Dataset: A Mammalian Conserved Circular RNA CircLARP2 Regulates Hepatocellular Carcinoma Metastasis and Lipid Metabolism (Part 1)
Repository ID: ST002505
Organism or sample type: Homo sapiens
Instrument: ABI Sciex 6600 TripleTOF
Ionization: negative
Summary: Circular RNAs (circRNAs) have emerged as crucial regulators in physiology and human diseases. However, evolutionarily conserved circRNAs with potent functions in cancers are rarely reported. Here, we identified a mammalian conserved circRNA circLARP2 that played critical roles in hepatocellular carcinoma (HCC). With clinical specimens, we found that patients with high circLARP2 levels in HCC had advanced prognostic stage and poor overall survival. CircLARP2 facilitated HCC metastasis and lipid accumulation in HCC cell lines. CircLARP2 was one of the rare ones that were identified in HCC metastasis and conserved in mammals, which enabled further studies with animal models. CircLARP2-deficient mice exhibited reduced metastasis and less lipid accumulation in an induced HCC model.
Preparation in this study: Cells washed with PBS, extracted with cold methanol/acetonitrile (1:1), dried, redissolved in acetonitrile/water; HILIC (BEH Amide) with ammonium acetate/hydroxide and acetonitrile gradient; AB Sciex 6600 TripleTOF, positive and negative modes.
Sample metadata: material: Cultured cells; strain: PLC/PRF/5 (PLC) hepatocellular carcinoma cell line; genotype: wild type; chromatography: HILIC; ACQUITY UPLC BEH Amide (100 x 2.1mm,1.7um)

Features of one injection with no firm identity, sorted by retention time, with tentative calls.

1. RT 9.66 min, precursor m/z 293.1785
57.9790	9
59.0128	9	C2H3O2-
72.9885	9
78.9542	9
78.9630	34
79.9537	9
96.9609	100	HO4S-
111.0107	34	C2H7O3S-
137.9862	9
214.8997	9
214.9141	17
220.1386	9
221.1529	9	C14H21O2-
229.9908	9
232.9237	34
232.9366	9
274.8776	17
293.1806	52	C14H29O4S- precursor
Result: [M-H]- of C14H30O4S; a weak lead is Myristyl sulfate, CCCCCCCCCCCCCCOS(=O)(=O)O or something close to it.
Possible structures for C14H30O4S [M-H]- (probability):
- sodium-tetradecyl-sulfate, CCCCC(CC)CCC(CC(C)C)OS(=O)(=O)O 0.30
- Myristyl sulfate, CCCCCCCCCCCCCCOS(=O)(=O)O 0.04
- something else 0.66

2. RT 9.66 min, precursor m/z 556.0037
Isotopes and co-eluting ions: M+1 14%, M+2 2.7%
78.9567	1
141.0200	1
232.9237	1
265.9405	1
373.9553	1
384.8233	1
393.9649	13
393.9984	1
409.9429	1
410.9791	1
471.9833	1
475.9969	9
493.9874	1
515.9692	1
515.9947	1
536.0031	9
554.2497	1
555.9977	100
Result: Likely inorganic or metal-containing ion.

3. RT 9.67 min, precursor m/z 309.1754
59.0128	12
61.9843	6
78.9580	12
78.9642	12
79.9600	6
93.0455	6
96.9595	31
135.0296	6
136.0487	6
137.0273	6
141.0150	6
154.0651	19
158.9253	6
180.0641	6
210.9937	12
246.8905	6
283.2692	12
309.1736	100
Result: By mass alone: 93.0455 C5H5N2-, 59.0128 C2H3O2-. The spectrum may be mixed.

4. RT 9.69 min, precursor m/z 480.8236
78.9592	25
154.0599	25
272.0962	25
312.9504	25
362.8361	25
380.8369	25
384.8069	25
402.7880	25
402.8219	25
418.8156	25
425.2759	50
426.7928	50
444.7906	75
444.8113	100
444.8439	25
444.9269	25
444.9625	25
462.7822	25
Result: Likely inorganic or metal-containing ion.

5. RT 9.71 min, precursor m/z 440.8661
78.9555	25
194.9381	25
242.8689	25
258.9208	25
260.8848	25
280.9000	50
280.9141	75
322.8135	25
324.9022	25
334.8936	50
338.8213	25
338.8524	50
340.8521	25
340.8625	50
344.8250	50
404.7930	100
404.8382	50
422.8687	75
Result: Likely inorganic or metal-containing ion.

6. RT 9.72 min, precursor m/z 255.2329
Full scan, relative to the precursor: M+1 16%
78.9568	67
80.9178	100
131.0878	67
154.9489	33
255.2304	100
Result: Tentative composition C16H31O2-. This scan alone may not settle the call. Much of the strong signal is not assigned to this ion.

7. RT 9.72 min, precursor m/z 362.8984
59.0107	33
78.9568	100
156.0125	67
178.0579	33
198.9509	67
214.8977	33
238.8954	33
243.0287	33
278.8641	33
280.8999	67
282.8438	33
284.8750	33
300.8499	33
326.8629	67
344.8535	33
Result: Likely inorganic or metal-containing ion.

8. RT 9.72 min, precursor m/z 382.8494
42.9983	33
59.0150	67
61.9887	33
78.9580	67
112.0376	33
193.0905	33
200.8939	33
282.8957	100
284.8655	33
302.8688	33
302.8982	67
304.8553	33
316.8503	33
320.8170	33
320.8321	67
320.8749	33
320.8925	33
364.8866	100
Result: Likely inorganic or metal-containing ion.

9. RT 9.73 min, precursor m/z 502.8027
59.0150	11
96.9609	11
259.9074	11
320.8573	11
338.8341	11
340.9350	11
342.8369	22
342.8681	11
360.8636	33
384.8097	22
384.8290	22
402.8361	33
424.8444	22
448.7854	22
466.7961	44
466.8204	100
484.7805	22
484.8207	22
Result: Likely inorganic or metal-containing ion.

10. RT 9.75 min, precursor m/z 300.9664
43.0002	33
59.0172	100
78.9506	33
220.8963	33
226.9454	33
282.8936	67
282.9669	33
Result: Likely inorganic or metal-containing ion. The spectrum may be mixed.

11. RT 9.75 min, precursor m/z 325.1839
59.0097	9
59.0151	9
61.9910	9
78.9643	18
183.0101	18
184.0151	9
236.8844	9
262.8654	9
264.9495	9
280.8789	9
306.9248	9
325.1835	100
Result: Tentative composition C18H29O3S-. This spectrum alone may not be enough to confirm it.

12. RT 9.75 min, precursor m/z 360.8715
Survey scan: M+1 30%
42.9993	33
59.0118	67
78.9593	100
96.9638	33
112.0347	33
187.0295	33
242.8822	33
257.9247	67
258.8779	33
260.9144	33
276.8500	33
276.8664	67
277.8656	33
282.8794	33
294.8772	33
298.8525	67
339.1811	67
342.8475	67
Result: Likely inorganic or metal-containing ion.

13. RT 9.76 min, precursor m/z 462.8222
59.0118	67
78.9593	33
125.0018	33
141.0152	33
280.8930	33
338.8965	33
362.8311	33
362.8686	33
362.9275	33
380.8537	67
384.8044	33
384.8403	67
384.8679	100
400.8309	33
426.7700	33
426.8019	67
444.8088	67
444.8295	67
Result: Likely inorganic or metal-containing ion. The spectrum may be mixed.

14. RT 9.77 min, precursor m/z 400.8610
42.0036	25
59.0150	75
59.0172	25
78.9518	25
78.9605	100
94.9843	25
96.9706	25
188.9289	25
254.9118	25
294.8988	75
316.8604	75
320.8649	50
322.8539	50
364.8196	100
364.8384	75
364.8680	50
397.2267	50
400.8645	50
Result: Likely inorganic or metal-containing ion.

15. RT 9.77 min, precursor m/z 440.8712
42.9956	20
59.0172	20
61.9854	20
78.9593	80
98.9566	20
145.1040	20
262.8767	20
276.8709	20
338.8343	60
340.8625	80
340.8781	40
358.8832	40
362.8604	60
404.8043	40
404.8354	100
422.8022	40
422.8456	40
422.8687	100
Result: Likely inorganic or metal-containing ion. The spectrum may be mixed.

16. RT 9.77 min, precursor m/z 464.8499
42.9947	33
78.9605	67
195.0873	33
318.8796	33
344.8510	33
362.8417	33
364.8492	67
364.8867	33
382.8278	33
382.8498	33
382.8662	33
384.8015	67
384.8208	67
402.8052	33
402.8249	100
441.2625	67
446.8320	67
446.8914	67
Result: Likely inorganic or metal-containing ion. The spectrum may be mixed.

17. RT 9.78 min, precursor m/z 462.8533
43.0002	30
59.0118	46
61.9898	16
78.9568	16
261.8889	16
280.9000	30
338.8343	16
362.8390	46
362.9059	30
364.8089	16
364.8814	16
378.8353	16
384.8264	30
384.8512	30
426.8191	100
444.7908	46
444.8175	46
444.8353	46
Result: Likely inorganic or metal-containing ion.

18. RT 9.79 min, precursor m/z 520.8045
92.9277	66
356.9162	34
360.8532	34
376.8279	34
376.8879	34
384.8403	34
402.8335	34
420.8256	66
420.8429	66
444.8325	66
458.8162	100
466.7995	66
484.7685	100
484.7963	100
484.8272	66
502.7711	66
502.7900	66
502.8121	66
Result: Likely inorganic or metal-containing ion.

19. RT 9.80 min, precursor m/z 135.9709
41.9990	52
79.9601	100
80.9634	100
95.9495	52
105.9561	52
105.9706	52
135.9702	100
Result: Tentative composition C2H2NO4S-. Much of the strong signal is not assigned to this ion.

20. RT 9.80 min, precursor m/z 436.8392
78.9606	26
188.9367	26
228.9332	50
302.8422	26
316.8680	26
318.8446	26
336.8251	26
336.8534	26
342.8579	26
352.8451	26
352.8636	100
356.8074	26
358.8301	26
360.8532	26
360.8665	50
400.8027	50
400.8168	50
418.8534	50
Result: Likely inorganic or metal-containing ion.

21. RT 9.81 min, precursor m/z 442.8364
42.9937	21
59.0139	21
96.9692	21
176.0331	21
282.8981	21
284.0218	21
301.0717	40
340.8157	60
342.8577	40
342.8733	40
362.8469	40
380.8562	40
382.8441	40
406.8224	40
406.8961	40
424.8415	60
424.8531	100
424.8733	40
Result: Likely inorganic or metal-containing ion.

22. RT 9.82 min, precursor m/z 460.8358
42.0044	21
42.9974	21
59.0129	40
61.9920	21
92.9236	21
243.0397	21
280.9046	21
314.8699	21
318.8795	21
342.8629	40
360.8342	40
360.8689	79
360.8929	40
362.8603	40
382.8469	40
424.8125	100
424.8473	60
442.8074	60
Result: Likely inorganic or metal-containing ion.

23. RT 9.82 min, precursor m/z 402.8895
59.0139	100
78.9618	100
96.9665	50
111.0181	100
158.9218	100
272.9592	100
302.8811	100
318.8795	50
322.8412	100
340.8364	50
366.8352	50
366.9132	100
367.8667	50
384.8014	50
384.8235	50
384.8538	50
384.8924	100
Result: Likely inorganic or metal-containing ion. The spectrum may be mixed.

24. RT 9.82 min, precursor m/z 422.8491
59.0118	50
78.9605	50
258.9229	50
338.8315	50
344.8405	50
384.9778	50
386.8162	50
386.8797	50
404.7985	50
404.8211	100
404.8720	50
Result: Likely inorganic or metal-containing ion.

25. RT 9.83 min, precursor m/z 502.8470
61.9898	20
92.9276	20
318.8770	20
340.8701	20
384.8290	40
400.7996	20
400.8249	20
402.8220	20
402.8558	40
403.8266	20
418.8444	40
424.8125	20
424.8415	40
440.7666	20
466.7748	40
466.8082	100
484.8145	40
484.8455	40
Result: Likely inorganic or metal-containing ion.
